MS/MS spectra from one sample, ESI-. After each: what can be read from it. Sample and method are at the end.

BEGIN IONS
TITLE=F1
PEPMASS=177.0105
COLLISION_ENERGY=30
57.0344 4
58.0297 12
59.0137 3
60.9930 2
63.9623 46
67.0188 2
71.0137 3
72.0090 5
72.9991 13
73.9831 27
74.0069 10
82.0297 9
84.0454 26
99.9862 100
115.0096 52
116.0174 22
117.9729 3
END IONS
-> Low-mass fragments fit 72.0090 C2H2NO2-, 58.0297 C2H4NO-.

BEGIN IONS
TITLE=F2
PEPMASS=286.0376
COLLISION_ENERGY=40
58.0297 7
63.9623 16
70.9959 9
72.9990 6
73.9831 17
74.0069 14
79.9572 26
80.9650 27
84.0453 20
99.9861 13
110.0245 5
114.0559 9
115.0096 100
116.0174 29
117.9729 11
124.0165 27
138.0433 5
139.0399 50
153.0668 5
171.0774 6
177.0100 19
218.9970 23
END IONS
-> Low-mass fragments fit 114.0559 C5H8NO2-, 84.0453 C4H6NO-, 58.0297 C2H4NO-. Formula candidates: C11H12NO6S- (94% of fragment height).

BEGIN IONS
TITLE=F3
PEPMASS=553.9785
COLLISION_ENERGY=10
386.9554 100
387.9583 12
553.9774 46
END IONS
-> Likely inorganic or metal-containing ion. A better scan would help confirm this. Confidence 0.78.

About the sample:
Study organism: Homo sapiens
Title: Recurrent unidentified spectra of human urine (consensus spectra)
